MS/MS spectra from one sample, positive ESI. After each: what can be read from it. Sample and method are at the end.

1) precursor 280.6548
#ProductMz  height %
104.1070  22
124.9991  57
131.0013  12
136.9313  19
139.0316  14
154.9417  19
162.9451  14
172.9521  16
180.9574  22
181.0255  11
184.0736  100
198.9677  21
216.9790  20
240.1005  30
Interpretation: Likely inorganic or metal-containing ion. This scan alone may not settle the call. Retention 7.1 min.

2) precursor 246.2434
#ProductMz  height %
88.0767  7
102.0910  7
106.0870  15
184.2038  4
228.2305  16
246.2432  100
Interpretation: Composition C14H32NO2+; not identified further. This scan alone may not settle the call. Retention 5.0 min.

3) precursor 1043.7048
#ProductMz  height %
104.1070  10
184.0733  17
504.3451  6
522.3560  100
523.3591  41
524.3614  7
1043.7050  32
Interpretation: Composition C52H105N2O14P2+; not identified further. Much of the strong signal is not assigned to this ion. Retention 7.2 min.

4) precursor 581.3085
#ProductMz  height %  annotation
95.0857  4
98.9847  13  H4O4P+
121.1014  5  C9H13+
135.1170  7  C10H15+
155.0105  100  C3H8O5P+
156.0129  4
247.2421  9  C18H31+
265.2521  21  C18H33O+
266.2565  5
317.0636  6  C9H18O10P+
339.2892  40  C21H39O3+
340.2939  9
353.2648  5
427.3054  4
Interpretation: Tentatively the lipid LPI 18:1 (C27H51O12P, [M+H-H2O]+). Retention 6.9 min.

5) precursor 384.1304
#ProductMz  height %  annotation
117.0358  4
145.0292  32  C9H5O2+
146.0327  6
173.1284  5
177.0543  100  C10H9O3+
178.0561  9
219.0667  5
251.0916  14  C13H15O5+
Interpretation: Ion formula probably C17H22NO9+. Retention 3.0 min.

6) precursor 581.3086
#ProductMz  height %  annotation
98.9842  12  H4O4P+
109.1010  4  C8H13+
121.1001  5
135.1167  7  C10H15+
149.1312  4
155.0102  100  C3H8O5P+
156.0143  3
247.2438  9
265.2519  21  C18H33O+
266.2569  5
317.0620  6  C9H18O10P+
339.2902  38  C21H39O3+
340.2932  10
353.2651  5
Interpretation: Tentatively the lipid LPI 18:1 (C27H51O12P, [M+H-H2O]+). Retention 6.9 min.

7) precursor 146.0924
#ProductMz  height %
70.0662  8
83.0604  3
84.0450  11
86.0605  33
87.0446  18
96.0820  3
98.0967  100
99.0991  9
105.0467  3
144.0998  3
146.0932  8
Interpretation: Ion C5H12N3O2+, likely [M+H]+ of C5H11N3O2; structure open. Much of the strong signal is not assigned to this ion. Retention 0.3 min.

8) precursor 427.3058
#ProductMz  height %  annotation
95.0851  49  C7H11+
97.0286  33  C5H5O2+
97.1012  33  C7H13+
109.0284  32  C6H5O2+
109.1016  45  C8H13+
121.1002  89  C9H13+
127.0391  42  C6H7O3+
135.1170  75  C10H15+
149.1329  43  C11H17+
247.2411  49  C18H31+
265.2516  100  C18H33O+
373.2720  40  C24H37O3+ loss of 3 H2O
391.2853  65  C24H39O4+ loss of 2 H2O
409.2938  59  C24H41O5+ loss of H2O
Interpretation: Ion formula probably C24H43O6+. Retention 7.3 min.

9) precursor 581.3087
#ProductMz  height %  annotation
98.9843  14  H4O4P+
104.1068  22
135.1165  10  C10H15+
155.0100  100  C3H8O5P+
184.0731  27  C9H12O4+•
247.2419  9  C18H31+
265.2521  15  C18H33O+
298.9841  7
317.0615  7
339.2892  72  C21H39O3+
340.2928  17
475.2153  11
520.3412  11
521.3467  7
Interpretation: Tentatively the lipid LPI 18:1 (C27H51O12P, [M+H-H2O]+). Retention 6.8 min.

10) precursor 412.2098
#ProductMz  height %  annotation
86.0976  8
104.1069  23  C5H14NO+
124.9999  10  C2H6O4P+
184.0734  100  C5H15NO4P+
185.0738  8
217.0669  5
412.2048  12  precursor
Interpretation: Tentatively the lipid LPC 9:1;O (C17H34NO8P, [M+H]+). Retention 3.5 min.

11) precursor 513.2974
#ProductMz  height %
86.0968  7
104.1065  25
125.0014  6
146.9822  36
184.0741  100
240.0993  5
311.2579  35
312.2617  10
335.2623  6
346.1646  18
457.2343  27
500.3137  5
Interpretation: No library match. Formula: undetermined. Precursor loses C4H8 to 457.2343. Small ions: 104.1065 C5H14NO+, 86.0968 C5H12N+. Retention 6.5 min.

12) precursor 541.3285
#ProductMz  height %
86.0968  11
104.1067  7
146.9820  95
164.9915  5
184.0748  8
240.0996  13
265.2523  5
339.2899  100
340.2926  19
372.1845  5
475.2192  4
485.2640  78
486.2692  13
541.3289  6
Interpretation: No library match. Formula: undetermined. Precursor loses C4H8 to 485.2640. Small ions: 104.1067 C5H14NO+, 86.0968 C5H12N+. Retention 7.1 min.

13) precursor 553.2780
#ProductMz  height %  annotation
95.0848  4
98.9834  11  H4O4P+
121.1006  4
135.1162  8  C10H15+
137.1323  6  C10H17+
149.1333  7  C11H17+
155.0103  100  C3H8O5P+
156.0129  5
219.2119  8
237.2209  19  C16H29O+
238.2264  4
311.2575  43  C19H35O3+
312.2621  10
317.0638  8  C9H18O10P+
Interpretation: Tentatively the lipid LPI 16:1 (C25H47O12P, [M+H-H2O]+). Retention 6.3 min.

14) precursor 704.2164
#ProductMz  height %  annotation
145.0531  3
185.0408  6
200.0446  3
203.0495  8
272.0647  5
279.0368  3
281.0695  24
282.0762  3
362.0967  27
365.1059  100  C12H22NaO11+
366.1078  13
644.0063  3
Interpretation: Ion C31H39NNaO16+, likely [M+Na]+ of C31H39NO16; structure open. Another ion of the same compound would help confirm this. Retention 3.9 min.

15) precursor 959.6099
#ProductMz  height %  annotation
184.0728  33  C5H15NO4P+
339.2896  100  C21H39O3+
340.2926  24
341.2953  4
480.3059  11
481.3118  3
522.3538  23
523.3569  8
524.3603  3
Interpretation: Ion formula probably C46H93N2O14P2+. Class: Glycerophospholipids. Retention 7.1 min.

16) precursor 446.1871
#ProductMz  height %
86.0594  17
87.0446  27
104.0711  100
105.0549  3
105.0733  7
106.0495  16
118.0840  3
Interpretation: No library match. Candidate ion formulas, none certain: C16H32NO13+ (85% of fragment height). Small ions: 106.0495 C3H8NO3+, 104.0711 C4H10NO2+, 87.0446 C4H7O2+, 86.0594 C4H8NO+. Retention 0.3 min.

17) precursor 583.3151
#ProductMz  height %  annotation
95.0843  9
109.1013  8  C8H13+
121.1020  21  C9H13+
135.1152  12
149.1334  8
155.0085  9
184.0707  14
247.2415  41  C18H31+
248.2457  10
265.2528  100  C18H33O+
266.2566  23
327.2905  15  C20H39O3+
339.2906  92  C21H39O3+
340.2939  26
Interpretation: Ion C27H51O11S+, likely [M+H]+ of C27H50O11S; structure open. Another ion of the same compound would help confirm this. Retention 7.1 min.

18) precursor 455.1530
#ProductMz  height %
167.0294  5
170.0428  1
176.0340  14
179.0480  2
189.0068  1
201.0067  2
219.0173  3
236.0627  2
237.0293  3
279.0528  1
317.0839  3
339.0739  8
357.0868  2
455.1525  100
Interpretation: Composition C19H28NaO11+; not identified further. Another ion of the same compound would help confirm this. Retention 0.9 min.

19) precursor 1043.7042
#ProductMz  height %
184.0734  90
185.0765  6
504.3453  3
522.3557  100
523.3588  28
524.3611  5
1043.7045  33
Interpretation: Composition C52H105N2O14P2+; not identified further. Much of the strong signal is not assigned to this ion. Retention 7.1 min.

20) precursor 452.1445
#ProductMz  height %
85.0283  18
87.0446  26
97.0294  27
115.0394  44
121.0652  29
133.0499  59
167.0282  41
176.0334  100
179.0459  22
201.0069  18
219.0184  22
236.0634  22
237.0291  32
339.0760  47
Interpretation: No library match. Formula: undetermined. Small ions: 121.0652 C8H9O+, 115.0394 C5H7O3+, 87.0446 C4H7O2+, 85.0283 C4H5O2+. Retention 1.0 min.

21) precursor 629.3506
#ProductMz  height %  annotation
185.0415  4  C6H10NaO5+
203.0521  15  C6H12NaO6+
323.1603  6
339.2208  6
381.2290  4
446.2760  3
449.2872  49  C24H42NaO6+
450.2896  13
455.2814  4
455.7837  4
465.2526  4
467.2982  49  C24H44NaO7+
468.3017  14
629.3500  100  precursor
Interpretation: Ion C30H54NaO12+, likely [M+Na]+ of C30H54O12; structure open. Retention 7.3 min.
Candidates for C30H54O12 [M+Na]+, with the chance of each: CCCCCCCCC=CCCCCCCCC(=O)OCC1OC(CO)(OC2OC(CO)C(O)C(O)C2O)C(O)C1O, p=8% | CCCCCCCCC=CCCCCCCCC(=O)OC1C(O)C(CO)OC1(CO)OC1OC(CO)C(O)C(O)C1O, p=7% | CCCCCCCCC=CCCCCCCCC(=O)OCC1OC(OC2OC(CO)C(O)C(O)C2O)C(O)C(O)C1O, p=6% | CCCCCCCCC=CCCCCCCCC(=O)OCC1(OC2OC(CO)C(O)C(O)C2O)OC(CO)C(O)C1O, p=3% | not listed, p=76%

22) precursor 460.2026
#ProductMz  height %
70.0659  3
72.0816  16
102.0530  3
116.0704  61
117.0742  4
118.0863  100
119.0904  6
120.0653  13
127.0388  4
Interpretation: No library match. Candidate ion formulas, none certain: C17H34NO13+ (63% of fragment height). Small ions: 120.0653 C4H10NO3+, 118.0863 C5H12NO2+, 116.0704 C5H10NO2+. Retention 0.3 min.

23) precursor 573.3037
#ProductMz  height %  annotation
98.9840  3
155.0106  12  C3H8O5P+
173.0209  3
239.2372  4
261.0370  3
313.2740  100  C19H37O3+
314.2775  22
315.2802  3
335.0739  3
Interpretation: Likely the lipid LPI 16:0 (C25H49O12P, [M+H]+). Retention 6.7 min.

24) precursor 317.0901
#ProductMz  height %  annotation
98.9754  22
121.0645  94  C8H9O+
149.0608  16
158.9964  47  C6H4KN2O+
177.0079  46
179.0471  100  C8H12KO2+
201.0060  20  C8H6KN2O2+
213.0438  14
219.0204  35  C13H8KO+ loss of CH10N2O3
234.0983  30
237.0283  23
255.0468  8
261.0287  13
279.0406  18
Interpretation: Ion formula probably C14H18KN2O4+. Another ion of the same compound would help confirm this. Retention 0.8 min.

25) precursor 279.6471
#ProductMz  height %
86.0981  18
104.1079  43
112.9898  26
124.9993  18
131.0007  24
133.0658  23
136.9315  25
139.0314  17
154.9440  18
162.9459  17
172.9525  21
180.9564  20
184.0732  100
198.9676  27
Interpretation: Likely inorganic or metal-containing ion. This scan alone may not settle the call. Retention 6.8 min.

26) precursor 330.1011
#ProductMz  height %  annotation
88.0217  92  C3H6NS+
90.0168  6
93.0331  6  C6H5O+
125.0600  11  C7H9O2+
133.0277  6  C8H5O2+
134.0270  100  C4H8NO2S+
137.0611  7
149.0611  8
151.0369  5
165.0560  7
167.0706  35  C9H11O3+
168.0708  5
169.0494  21  C8H9O4+
181.0880  6
Interpretation: Ion C14H20NO6S+, likely [M+H]+ of C14H19NO6S; structure open. Class: Organooxygen compounds. This scan alone may not settle the call. Retention 0.7 min.
Candidates for C14H19NO6S [M+H]+, with the chance of each: Desulfobenzylglucosinolate, OCC1OC(SC(Cc2ccccc2)=NO)C(O)C(O)C1O, p=43% | not listed, p=57%

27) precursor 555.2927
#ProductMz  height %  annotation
95.0857  3
98.9841  12  H4O4P+
109.1008  2
155.0104  100  C3H8O5P+
156.0151  4
173.0226  2
239.2373  14  C16H31O+
240.2416  2
243.0257  2
313.2740  36  C19H37O3+
314.2777  8
317.0638  5  C9H18O10P+
393.2398  5  C19H38O6P+
401.2896  4
Interpretation: Likely the lipid LPI 16:0 (C25H49O12P, [M+H-H2O]+). Retention 6.7 min.

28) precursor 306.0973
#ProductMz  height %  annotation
117.0704  22  C9H9+
118.0726  5
127.0413  6
145.0656  29  C10H9O+
146.0687  6
155.0502  40
156.0523  5
172.0772  7
173.0339  9
173.0596  100  C11H9O2+
174.0604  10
218.0212  6
224.0713  26  C14H10NO2+ loss of CH6O4
242.0783  7
Interpretation: Ion formula probably C15H16NO6+. Another ion of the same compound would help confirm this. Retention 3.7 min.

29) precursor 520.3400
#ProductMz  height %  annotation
86.0964  3
104.1068  14  C5H14NO+
125.0000  4  C2H6O4P+
135.1171  4
146.9814  8
184.0736  100  C5H15NO4P+
185.0755  4
265.2525  4
313.2736  6  C19H37O3+
339.2898  90  C21H39O3+
340.2935  10
352.2858  4
459.2506  4
520.3410  14  precursor
Interpretation: Tentatively the lipid LPC 18:2 (C26H50NO7P, [M+H]+). Retention 6.9 min.

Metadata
Source given for the study: food metagenome
Mass spectrometer: maXis
Extract: ethanol
Material: food and beverage
Method: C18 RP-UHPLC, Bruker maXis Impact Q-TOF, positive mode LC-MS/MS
Study: Global Foodomics dataset 3500
